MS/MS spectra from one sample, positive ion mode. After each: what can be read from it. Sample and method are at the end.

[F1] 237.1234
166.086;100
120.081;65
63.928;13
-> Tentatively Ala-phe, CC(N)C(=O)NC(Cc1ccccc1)C(=O)O or a related isomer (C12H16N2O3, [M+H]+). Class: Carboxylic acids and derivatives. (p = 0.52). Retention time: 55 s.
Peak assignments: 166.086 = C9H12NO2+; 120.081 = C8H10N+
Candidates for C12H16N2O3 [M+H]+, with the chance of each: Ala-phe, CC(N)C(=O)NC(Cc1ccccc1)C(=O)O 52%; beta-Ala-Phe, NCCC(=O)NC(Cc1ccccc1)C(=O)O 14%; 2-[N-(2-aminopropanoyl)-4-methylanilino]acetic acid, Cc1ccc(N(CC(=O)O)C(=O)C(C)N)cc1 3%; none of these 31%

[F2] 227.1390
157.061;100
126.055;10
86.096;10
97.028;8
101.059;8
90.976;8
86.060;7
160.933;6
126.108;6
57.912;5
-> Tentatively pentobarbital, CCCC(C)C1(CC)C(=O)NC(=O)NC1=O (C11H18N2O3, [M+H]+). (p = 0.60). Retention time: 59 s.
Peak assignments: 157.061 = C6H9N2O3+; 126.055 = C6H8NO2+; 101.059 = C5H9O2+; 97.028 = C5H5O2+; 86.096 = C5H12N+; 86.060 = C4H8NO+
Candidates for C11H18N2O3 [M+H]+, with the chance of each: pentobarbital, CCCC(C)C1(CC)C(=O)NC(=O)NC1=O 60%; Amobarbital, CCC1(CCC(C)C)C(=O)N=C(O)NC1=O 14%; 5-ethyl-5-pentan-3-yl-1,3-diazinane-2,4,6-trione, CCC(CC)C1(CC)C(=O)NC(=O)NC1=O 8%; none of these 18%

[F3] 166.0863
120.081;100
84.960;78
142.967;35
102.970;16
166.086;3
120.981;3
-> Tentatively Phenylalanine, NC(Cc1ccccc1)C(=O)O or a related isomer (C9H11NO2, [M+H]+). Much of the strong signal is not assigned to this ion. Retention time: 61 s.

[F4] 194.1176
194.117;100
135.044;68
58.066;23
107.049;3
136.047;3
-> Tentatively (4-carboxyphenyl)methyl-trimethylazanium, C[N+](C)(C)Cc1ccc(C(=O)O)cc1 (C11H16NO2, [M]+). (p = 0.58). Retention time: 65 s.
Peak assignments: 194.117 = C11H16NO2+ precursor; 135.044 = C8H7O2+; 107.049 = C7H7O+; 58.066 = C3H8N+
Candidates for C11H16NO2 [M]+, with the chance of each: (4-carboxyphenyl)methyl-trimethylazanium, C[N+](C)(C)Cc1ccc(C(=O)O)cc1 58%; (3-carboxyphenyl)methyl-trimethylazanium, C[N+](C)(C)Cc1cccc(C(=O)O)c1 6%; none of these 36%

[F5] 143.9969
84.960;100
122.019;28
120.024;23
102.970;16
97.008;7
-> Reads as inorganic or metal-containing ion. This scan alone may not settle the call. (p = 0.78). Retention time: 70 s.

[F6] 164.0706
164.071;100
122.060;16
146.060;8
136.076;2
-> C9H10NO2+; most likely C9H9NO2 as [M+H]+. No structure assigned. (p = 0.81). Retention time: 74 s.
Peak assignments: 164.071 = C9H10NO2+ precursor; 146.060 = C9H8NO+; 136.076 = C8H10NO+; 122.060 = C7H8NO+
Candidates for C9H9NO2 [M+H]+, with the chance of each: 7-Hydroxy-3,4-dihydrocarbostyril, O=C1CCc2ccc(O)cc2N1 8%; O=C1CCc2cc(O)ccc2N1 3%; O=C1CCc2cccc(O)c2N1 3%; none of these 86%

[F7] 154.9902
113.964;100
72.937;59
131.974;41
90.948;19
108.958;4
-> Reads as inorganic or metal-containing ion. (p = 0.80). Retention time: 81 s.

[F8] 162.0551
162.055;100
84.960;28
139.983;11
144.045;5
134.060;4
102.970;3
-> Ion formula probably C9H8NO2+. Retention time: 87 s.

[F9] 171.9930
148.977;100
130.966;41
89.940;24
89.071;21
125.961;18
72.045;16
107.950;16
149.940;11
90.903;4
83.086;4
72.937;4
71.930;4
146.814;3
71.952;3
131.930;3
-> Reads as inorganic or metal-containing ion. (p = 0.80). Retention time: 88 s.

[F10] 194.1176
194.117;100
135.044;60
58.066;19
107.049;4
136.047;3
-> Tentatively (4-carboxyphenyl)methyl-trimethylazanium, C[N+](C)(C)Cc1ccc(C(=O)O)cc1 (C11H16NO2, [M]+). (p = 0.58). Retention time: 95 s.
Peak assignments: 194.117 = C11H16NO2+ precursor; 135.044 = C8H7O2+; 107.049 = C7H7O+; 58.066 = C3H8N+
Candidates for C11H16NO2 [M]+, with the chance of each: (4-carboxyphenyl)methyl-trimethylazanium, C[N+](C)(C)Cc1ccc(C(=O)O)cc1 58%; (3-carboxyphenyl)methyl-trimethylazanium, C[N+](C)(C)Cc1cccc(C(=O)O)c1 6%; none of these 36%

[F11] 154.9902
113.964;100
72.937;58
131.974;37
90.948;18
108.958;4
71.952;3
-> Reads as inorganic or metal-containing ion. (p = 0.80). Retention time: 103 s.

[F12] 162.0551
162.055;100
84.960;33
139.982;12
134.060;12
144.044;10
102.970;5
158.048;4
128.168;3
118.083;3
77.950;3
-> Ion formula probably C9H8NO2+. Retention time: 108 s.

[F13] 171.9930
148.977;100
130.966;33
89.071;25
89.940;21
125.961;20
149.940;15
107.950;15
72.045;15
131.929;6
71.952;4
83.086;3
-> Reads as inorganic or metal-containing ion. (p = 0.80). Retention time: 110 s.

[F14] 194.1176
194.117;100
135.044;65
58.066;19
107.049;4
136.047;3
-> Tentatively (4-carboxyphenyl)methyl-trimethylazanium, C[N+](C)(C)Cc1ccc(C(=O)O)cc1 (C11H16NO2, [M]+). (p = 0.58). Retention time: 116 s.
Peak assignments: 194.117 = C11H16NO2+ precursor; 135.044 = C8H7O2+; 107.049 = C7H7O+; 58.066 = C3H8N+
Candidates for C11H16NO2 [M]+, with the chance of each: (4-carboxyphenyl)methyl-trimethylazanium, C[N+](C)(C)Cc1ccc(C(=O)O)cc1 58%; (3-carboxyphenyl)methyl-trimethylazanium, C[N+](C)(C)Cc1cccc(C(=O)O)c1 6%; none of these 36%

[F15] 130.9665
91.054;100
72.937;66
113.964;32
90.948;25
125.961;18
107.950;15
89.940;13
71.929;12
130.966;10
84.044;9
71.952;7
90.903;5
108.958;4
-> Reads as inorganic or metal-containing ion. (p = 0.80). Retention time: 120 s.

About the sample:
Source: Rattus norvegicus
Mass spectrometer: Q Exactive
Study design: Rat cecum samples from two sites (MI and NY) were profiled by untargeted metabolomics as part of a study mapping gene-microbiome interactions and their effect on the microbiome and metabolome. Samples are run in plates together with blanks, washes and standard mixes.
Material: cecum
Extract: 50% MeOH
Setting: site NY
Method: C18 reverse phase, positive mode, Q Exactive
Study: CMI - SEED - Cecum Metabolomics
Tags: rat, cecum, SEED, CMI
Accession: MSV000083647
